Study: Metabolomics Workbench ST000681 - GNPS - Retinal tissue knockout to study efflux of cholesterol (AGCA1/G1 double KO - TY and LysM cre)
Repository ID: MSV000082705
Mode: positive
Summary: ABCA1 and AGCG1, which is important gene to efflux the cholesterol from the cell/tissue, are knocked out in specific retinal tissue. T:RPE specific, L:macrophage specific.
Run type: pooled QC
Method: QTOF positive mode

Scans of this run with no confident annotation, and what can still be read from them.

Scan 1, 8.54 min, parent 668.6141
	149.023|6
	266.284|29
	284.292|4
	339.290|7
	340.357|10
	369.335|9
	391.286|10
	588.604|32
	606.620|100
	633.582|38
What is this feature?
Reads as inorganic or metal-containing ion.

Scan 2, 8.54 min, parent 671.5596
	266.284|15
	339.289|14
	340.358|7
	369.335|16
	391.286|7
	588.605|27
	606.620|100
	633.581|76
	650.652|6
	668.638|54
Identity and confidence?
Tentative composition C41H76NaO5+. This ion alone may not settle the call.

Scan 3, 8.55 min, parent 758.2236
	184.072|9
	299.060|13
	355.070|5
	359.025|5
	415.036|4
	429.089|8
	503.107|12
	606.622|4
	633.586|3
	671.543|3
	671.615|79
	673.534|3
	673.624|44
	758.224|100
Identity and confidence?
Reads as siloxane background ion.

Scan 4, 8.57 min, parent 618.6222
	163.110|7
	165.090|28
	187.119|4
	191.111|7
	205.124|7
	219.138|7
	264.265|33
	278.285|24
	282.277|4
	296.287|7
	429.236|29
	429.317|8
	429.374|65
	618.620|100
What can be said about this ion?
Tentative composition C41H80NO2+. This scan alone may not settle the call.

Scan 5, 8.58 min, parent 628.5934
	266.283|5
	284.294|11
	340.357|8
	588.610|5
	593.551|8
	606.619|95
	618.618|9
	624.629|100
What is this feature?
Reads as inorganic or metal-containing ion.

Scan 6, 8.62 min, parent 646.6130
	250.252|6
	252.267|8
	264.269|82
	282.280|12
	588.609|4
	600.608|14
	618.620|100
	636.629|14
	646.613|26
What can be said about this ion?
Ion formula C40H81NNaO3+; adduct and structure open. This ion alone may not settle the call.

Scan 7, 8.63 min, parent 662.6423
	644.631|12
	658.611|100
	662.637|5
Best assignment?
Tentative composition C43H84NO3+. This scan alone may not settle the call. Some main peaks are unassigned, so the spectrum may be mixed.

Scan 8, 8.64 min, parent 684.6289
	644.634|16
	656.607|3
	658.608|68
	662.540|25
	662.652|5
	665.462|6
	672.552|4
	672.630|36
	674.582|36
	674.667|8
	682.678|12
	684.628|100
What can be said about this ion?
Reads as inorganic or metal-containing ion.

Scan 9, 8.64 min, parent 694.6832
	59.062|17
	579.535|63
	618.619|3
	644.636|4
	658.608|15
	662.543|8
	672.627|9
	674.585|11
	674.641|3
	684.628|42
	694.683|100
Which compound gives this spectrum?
Reads as inorganic or metal-containing ion. This scan alone may not settle the call.

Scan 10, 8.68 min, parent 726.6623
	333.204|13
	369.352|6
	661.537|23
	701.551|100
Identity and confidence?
Tentative composition C44H88NO6+. Some main peaks are unassigned, so the spectrum may be mixed.

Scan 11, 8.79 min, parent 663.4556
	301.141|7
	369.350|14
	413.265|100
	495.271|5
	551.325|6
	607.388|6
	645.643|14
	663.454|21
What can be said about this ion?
C42H64O4P+; most likely C42H63O4P as [M+H]+. No structure assigned.

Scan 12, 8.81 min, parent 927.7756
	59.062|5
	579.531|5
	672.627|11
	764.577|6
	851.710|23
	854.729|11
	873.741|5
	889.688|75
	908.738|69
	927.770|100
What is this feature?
Ion formula C57H103N2O7+; adduct and structure open. This ion alone may not settle the call.

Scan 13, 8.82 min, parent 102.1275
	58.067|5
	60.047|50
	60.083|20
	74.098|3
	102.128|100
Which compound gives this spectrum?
Tentative composition C6H16N+.

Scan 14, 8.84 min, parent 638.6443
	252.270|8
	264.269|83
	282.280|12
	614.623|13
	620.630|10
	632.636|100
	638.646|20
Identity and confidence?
Ion formula C41H84NO3+; adduct and structure open.

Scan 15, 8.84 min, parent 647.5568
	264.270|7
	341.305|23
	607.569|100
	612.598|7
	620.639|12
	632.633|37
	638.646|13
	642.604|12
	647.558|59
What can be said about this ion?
Tentative composition C39H76NaO5+.
Annotated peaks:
  m/z 341.305 C21H41O3+
  m/z 607.569 C39H75O4+ (loss of HNaO)
  m/z 647.558 C39H76NaO5+ (precursor)
